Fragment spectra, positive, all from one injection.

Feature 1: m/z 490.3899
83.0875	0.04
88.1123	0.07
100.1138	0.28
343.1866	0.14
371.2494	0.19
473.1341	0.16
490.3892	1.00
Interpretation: Tentative composition C30H52NO4+. A better scan would help confirm this. Observed at 532 s.

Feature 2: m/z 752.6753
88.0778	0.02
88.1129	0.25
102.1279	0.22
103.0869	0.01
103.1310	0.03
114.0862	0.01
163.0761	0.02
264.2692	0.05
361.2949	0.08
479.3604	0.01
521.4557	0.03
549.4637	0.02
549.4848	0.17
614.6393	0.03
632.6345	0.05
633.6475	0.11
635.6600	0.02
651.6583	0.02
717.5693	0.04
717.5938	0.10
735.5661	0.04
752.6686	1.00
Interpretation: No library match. Formula candidates: C46H90NO6+ (60% of fragment height). Assuming C46H90NO6+: assigned ions: 632.6345 C42H82NO2+, 549.4848 C35H65O4+, 521.4557 C33H61O4+, 361.2949 C20H41O5+, 264.2692 C18H34N+, 163.0761 C10H11O2+. Observed at 533 s.

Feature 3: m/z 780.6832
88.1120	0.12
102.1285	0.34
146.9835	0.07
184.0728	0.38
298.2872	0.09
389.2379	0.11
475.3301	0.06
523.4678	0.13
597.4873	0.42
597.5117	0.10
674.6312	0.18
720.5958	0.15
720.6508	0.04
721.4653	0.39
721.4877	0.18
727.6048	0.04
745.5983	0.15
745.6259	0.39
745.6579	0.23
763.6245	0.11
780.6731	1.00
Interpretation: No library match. Formula: undetermined. By mass alone: 102.1285 C6H16N+, 88.1120 C5H14N+. Observed at 533 s.

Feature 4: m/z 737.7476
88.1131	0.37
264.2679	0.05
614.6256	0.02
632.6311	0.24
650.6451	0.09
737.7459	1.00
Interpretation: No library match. Formula candidates: C47H97N2O3+ (61% of fragment height). By mass alone: 88.1131 C5H14N+. Observed at 535 s.

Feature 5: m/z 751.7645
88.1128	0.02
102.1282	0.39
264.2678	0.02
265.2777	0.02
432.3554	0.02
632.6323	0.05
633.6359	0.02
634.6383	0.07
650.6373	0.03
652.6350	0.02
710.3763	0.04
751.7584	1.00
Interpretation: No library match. Formula candidates: C48H99N2O3+ (54% of fragment height). By mass alone: 102.1282 C6H16N+, 88.1128 C5H14N+. Observed at 537 s.

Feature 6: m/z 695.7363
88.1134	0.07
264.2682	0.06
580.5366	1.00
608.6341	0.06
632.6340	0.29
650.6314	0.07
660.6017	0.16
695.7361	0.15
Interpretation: Reads as inorganic or metal-containing ion. Estimated probability 0.80. Observed at 539 s.

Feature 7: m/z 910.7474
265.1988	0.05
277.2108	0.06
283.2074	0.04 C20H27O+
547.4579	0.06 C31H63O7+
549.4897	0.26 C35H65O4+
573.4872	0.15 C37H65O4+
575.5005	0.38 C37H67O4+
589.4943	0.05 C41H65O2+
591.4856	0.05
595.4700	0.08 C39H63O4+
597.4934	0.09
599.5002	0.22 C39H67O4+
613.4705	0.19 C38H63NO5+•
613.4971	0.24
615.4983	0.04 C39H67O5+
615.5195	0.06 C36H71O7+
619.4747	0.11
621.4895	0.12 C41H65O4+
639.4909	0.07
875.7098	1.00 C57H95O6+ (H2O + NH3 lost)
893.7230	0.67 C57H97O7+ (NH3 lost)
907.7825	0.08
Interpretation: Ion C57H100NO7+, likely [M+NH4]+ of C57H96O7; structure open. Class: Glycerolipids. Estimated probability 0.91. Observed at 541 s.

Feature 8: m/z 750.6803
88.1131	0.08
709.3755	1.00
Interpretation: Tentative composition C50H88NO3+. A better scan would help confirm this. Some main peaks are unassigned, so the spectrum may be mixed. Observed at 545 s.

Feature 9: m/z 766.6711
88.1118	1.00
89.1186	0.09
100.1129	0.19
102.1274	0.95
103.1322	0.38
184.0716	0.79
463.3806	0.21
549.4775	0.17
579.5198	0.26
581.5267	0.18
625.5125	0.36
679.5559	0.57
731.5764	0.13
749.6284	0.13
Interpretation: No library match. Formula: undetermined. By mass alone: 102.1274 C6H16N+, 100.1129 C6H14N+, 88.1118 C5H14N+. Observed at 548 s.

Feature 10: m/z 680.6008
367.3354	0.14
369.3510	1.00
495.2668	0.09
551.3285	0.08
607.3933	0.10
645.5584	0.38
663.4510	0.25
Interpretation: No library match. Formula candidates: C45H78NO3+ (43% of fragment height). Observed at 549 s.

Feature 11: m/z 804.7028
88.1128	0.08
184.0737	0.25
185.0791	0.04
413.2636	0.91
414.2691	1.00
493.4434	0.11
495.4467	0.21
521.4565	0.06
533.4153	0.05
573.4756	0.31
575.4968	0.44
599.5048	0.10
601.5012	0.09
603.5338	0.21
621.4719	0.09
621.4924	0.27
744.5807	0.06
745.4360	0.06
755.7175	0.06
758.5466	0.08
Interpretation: Tentative composition C50H94NO6+. Observed at 550 s.

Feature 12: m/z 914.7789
597.4857	0.14 C39H65O4+
599.5014	0.06 C39H67O4+
601.5181	0.08 C39H69O4+
603.5318	0.04 C39H71O4+
879.7426	1.00 C57H99O6+ (H2O + NH3 lost)
914.7766	0.44 precursor
Interpretation: Tentative composition C57H104NO7+. Observed at 550 s.

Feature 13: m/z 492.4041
102.1281	1.00 C6H16N+
363.1661	0.04
475.2924	0.12
492.4018	0.39 precursor
Interpretation: Tentative composition C30H54NO4+. A better scan would help confirm this. Estimated probability 0.72. Observed at 552 s.

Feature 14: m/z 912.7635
285.2186	0.04
575.5004	0.27 C37H67O4+
577.5169	0.12 C37H69O4+
595.4681	0.03
597.4849	0.05 C39H65O4+
599.5015	0.06 C39H67O4+
601.5168	0.08 C39H69O4+
613.4808	0.09 C39H65O5+
615.4965	0.14 C39H67O5+
621.4832	0.08
877.7260	0.69 C57H97O6+ (H2O + NH3 lost)
895.7302	0.23
912.7593	1.00 precursor
Interpretation: Tentative composition C57H102NO7+. Observed at 553 s.

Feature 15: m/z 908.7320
88.1137	0.01
184.0722	0.01
311.2587	0.02 C19H35O3+
573.4839	0.02
587.4708	0.02
595.4695	0.01 C39H63O4+
597.4846	0.22 C39H65O4+
599.5003	0.13 C39H67O4+
601.5183	0.04 C39H69O4+
611.4664	0.01 C39H63O5+
613.4866	0.01 C39H65O5+
621.4889	0.02 C41H65O4+
623.5055	0.03 C41H67O4+
625.5179	0.01 C41H69O4+
649.5138	0.02
873.6885	0.02
873.7564	0.01
891.6952	0.09
908.7316	1.00 precursor
Interpretation: Ion C57H98NO7+, likely [M+NH4]+ of C57H94O7; structure open. Class: Glycerolipids. Estimated probability 0.97. Observed at 568 s.

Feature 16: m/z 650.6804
88.1141	0.01
102.1209	0.01
268.2989	0.06 C18H38N+
282.3150	0.20 C19H40N+
296.3377	0.01
368.3815	0.06
369.3478	0.01
563.3889	0.02
563.4062	0.03
615.5892	0.02
615.6452	0.02 C43H83O+ (H2O + NH3 lost)
632.6313	0.07
632.6703	0.17 C43H86NO+ (H2O lost)
633.6330	0.02
633.6589	0.07
650.6838	1.00 precursor
Interpretation: Tentative composition C43H88NO2+. A better scan would help confirm this. Estimated probability 0.75. Observed at 569 s.

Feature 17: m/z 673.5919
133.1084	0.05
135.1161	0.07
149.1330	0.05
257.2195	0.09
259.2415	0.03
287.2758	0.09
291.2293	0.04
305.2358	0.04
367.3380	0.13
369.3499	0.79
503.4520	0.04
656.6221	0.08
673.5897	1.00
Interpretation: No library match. Formula: undetermined. By mass alone: 149.1330 C11H17+, 135.1161 C10H15+. Observed at 570 s.

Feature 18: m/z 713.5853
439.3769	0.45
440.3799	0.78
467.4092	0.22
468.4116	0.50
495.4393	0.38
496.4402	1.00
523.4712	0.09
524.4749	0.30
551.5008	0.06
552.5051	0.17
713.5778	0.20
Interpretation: Composition C47H78NaO3+; not identified further. This ion alone may not settle the call. Some main peaks are unassigned, so the spectrum may be mixed. Observed at 570 s.

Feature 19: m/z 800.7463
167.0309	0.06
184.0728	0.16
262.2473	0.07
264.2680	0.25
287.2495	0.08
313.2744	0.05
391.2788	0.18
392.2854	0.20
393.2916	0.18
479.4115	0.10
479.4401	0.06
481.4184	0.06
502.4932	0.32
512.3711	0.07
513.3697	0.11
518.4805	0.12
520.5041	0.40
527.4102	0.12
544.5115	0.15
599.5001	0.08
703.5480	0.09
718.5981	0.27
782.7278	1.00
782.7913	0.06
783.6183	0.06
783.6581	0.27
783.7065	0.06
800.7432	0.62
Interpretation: Tentative composition C52H98NO4+. A better scan would help confirm this. Observed at 570 s.

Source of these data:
Sample metadata: run type: pooled QC; method: reversed phase LC-QTOF
Dataset: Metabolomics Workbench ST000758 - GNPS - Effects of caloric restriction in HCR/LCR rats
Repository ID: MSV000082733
